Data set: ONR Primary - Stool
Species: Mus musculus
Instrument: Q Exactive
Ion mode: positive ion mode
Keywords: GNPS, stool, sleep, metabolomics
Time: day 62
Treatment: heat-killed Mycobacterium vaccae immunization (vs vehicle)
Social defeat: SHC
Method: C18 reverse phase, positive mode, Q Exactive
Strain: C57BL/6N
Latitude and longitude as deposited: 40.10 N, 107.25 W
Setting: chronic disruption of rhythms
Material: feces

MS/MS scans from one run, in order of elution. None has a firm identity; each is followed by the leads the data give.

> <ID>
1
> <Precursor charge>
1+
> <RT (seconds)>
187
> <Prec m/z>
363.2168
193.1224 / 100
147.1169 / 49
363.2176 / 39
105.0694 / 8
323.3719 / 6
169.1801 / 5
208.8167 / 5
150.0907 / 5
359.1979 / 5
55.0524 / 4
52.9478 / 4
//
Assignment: Ion C21H31O5+, likely [M+H]+ of C21H30O5; structure open. Confidence 0.71.

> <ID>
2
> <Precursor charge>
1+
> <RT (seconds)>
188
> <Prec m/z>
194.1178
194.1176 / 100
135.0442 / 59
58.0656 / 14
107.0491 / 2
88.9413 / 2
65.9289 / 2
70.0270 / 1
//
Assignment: [M]+ of C11H16NO2; best candidate, uncertain: (4-carboxyphenyl)methyl-trimethylazanium, C[N+](C)(C)Cc1ccc(C(=O)O)cc1. Confidence 0.58.
Ranked candidates for C11H16NO2 [M]+: (4-carboxyphenyl)methyl-trimethylazanium, C[N+](C)(C)Cc1ccc(C(=O)O)cc1 58%; (3-carboxyphenyl)methyl-trimethylazanium, C[N+](C)(C)Cc1cccc(C(=O)O)c1 6%; something else 36%

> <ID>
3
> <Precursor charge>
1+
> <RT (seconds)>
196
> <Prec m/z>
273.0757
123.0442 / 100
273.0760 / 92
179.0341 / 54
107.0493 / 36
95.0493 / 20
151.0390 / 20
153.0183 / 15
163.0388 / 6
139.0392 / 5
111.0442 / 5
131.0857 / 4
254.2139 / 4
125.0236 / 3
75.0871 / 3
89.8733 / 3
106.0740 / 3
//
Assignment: [M+H]+ of C15H12O5; a weak lead is BIDD:ER0071, O=C1c2c(O)cc(O)cc2OCC1c1ccc(O)cc1 or something close to it. Class: Isoflavonoids. Confidence 0.52.
Ranked candidates for C15H12O5 [M+H]+: BIDD:ER0071, O=C1c2c(O)cc(O)cc2OCC1c1ccc(O)cc1 31%; 6-Hydroxydihydrodaidzein, O=C1c2cc(O)c(O)cc2OCC1c1ccc(O)cc1 18%; 8-Hydroxydihydrodaidzein, O=C1c2ccc(O)c(O)c2OCC1c1ccc(O)cc1 5%; 7,8-dihydroxy-3-(4-hydroxyphenyl)-3,4-dihydrochromen-2-one, O=C1Oc2c(ccc(O)c2O)CC1c1ccc(O)cc1 4%; something else 42%

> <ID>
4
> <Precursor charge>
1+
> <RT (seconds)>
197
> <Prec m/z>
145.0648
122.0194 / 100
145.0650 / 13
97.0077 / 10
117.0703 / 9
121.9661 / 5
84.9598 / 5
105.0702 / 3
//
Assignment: The ion is C10H9O+. This scan alone may not settle the call. Some main peaks are unassigned, so the spectrum may be mixed.

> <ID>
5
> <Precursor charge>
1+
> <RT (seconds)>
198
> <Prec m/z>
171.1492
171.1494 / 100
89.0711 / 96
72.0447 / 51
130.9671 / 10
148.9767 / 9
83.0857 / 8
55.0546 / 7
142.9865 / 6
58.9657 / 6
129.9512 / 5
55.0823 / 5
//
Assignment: Ion C9H19N2O+, likely [M+H]+ of C9H18N2O; structure open. Confidence 0.89.
Ranked candidates for C9H18N2O [M+H]+: 3-Cyclohexyl-1,1-dimethylurea, CN(C)C(=O)NC1CCCCC1 28%; something else 72%

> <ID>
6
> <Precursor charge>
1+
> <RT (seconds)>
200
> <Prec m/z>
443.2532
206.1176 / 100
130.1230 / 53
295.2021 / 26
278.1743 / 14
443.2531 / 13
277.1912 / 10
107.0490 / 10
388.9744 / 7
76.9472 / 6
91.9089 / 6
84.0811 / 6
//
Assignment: Ion C25H35N2O5+, likely [M+H]+ of C25H34N2O5; structure open. Confidence 0.80.
Ranked candidates for C25H34N2O5 [M+H]+: O=C(CCc1ccc(O)cc1)NCCCN(CCCCO)C(=O)CCc1ccc(O)cc1 (in silico) 18%; something else 82%

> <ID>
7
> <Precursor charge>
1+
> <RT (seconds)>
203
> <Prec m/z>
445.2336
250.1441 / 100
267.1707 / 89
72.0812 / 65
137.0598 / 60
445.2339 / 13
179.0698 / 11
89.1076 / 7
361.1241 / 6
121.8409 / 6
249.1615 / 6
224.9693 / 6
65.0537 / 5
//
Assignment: [M+H]+ of C24H32N2O6; best candidate, uncertain: JBIR-94, COc1cc(CCC(=O)NCCCCNC(=O)CCc2ccc(O)c(OC)c2)ccc1O. Class: Phenols. Confidence 0.69.
Ranked candidates for C24H32N2O6 [M+H]+: JBIR-94, COc1cc(CCC(=O)NCCCCNC(=O)CCc2ccc(O)c(OC)c2)ccc1O 69%; something else 31%

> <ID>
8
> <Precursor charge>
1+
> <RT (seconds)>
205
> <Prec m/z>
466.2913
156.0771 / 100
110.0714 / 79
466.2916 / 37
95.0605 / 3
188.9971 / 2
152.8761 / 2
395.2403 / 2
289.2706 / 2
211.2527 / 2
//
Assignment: Best ion formula, uncertain: C24H40N3O6+. Class: Carboxylic acids and derivatives. Confidence 0.64.

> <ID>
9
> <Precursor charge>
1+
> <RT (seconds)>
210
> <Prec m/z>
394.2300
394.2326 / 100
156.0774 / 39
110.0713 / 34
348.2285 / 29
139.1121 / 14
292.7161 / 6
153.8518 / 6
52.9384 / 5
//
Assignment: By mass alone: 139.1121 C9H15O+, 110.0713 C5H8N3+. Commonly read as 110.0713 (histidine immonium), though other structures fit.

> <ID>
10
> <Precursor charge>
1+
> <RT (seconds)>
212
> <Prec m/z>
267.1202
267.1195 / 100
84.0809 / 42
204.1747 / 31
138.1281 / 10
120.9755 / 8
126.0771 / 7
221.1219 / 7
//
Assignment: By mass alone: 84.0809 C5H10N+. Commonly read as 84.0809 (lysine or pipecolate immonium), though other structures fit.

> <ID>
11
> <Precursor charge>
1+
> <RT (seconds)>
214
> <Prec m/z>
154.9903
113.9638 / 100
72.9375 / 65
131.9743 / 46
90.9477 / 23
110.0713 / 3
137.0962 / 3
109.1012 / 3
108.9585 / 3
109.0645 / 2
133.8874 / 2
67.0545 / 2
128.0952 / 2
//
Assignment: Likely inorganic or metal-containing ion. Confidence 0.80.

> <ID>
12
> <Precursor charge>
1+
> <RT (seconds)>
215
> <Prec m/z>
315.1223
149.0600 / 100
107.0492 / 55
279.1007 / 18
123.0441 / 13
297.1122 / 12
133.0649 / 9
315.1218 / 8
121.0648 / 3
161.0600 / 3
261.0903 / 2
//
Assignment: Ion C18H19O5+, likely [M+H]+ of C18H18O5; structure open. Class: Furanoid lignans. Confidence 0.99.
Ranked candidates for C18H18O5 [M+H]+: 4-Hydroxyenterolactone, O=C1OCC(Cc2cccc(O)c2)C1Cc1ccc(O)c(O)c1 23%; 4'-Hydroxyenterolactone, O=C1OCC(Cc2ccc(O)c(O)c2)C1Cc1cccc(O)c1 20%; 5-Hydroxyenterolactone, O=C1OCC(Cc2cccc(O)c2)C1Cc1cc(O)cc(O)c1 6%; 2'-Hydroxyenterolactone, O=C1OCC(Cc2cccc(O)c2O)C1Cc1cccc(O)c1 5%; something else 46%

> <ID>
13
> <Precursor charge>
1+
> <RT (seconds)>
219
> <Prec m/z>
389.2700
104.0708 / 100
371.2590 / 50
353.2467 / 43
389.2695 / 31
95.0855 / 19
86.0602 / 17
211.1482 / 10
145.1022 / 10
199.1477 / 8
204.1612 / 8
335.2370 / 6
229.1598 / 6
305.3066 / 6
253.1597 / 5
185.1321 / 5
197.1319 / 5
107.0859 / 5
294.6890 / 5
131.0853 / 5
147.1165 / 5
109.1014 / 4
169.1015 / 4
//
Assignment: Best ion formula, uncertain: C24H37O4+. Confidence 0.74.

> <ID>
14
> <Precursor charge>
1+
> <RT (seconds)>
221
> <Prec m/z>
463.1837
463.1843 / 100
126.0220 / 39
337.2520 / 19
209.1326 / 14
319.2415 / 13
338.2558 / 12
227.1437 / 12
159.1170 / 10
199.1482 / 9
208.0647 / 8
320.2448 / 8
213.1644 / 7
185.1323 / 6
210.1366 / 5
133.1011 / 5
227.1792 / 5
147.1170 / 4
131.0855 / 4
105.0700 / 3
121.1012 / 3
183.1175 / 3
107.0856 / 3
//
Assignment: [M+Na]+ of C24H28N2O6; best candidate, uncertain: Diferuloyl putrescine, COc1cc(C=CC(=O)NCCCCNC(=O)C=Cc2ccc(O)c(OC)c2)ccc1O. This ion alone may not settle the call. Confidence 0.51.

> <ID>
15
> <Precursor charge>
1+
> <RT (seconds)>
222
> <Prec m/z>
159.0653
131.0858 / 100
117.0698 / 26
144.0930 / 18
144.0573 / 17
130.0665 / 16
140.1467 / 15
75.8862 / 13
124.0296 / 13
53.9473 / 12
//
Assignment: Best ion formula, uncertain: C7H11O4+. This scan alone may not settle the call.
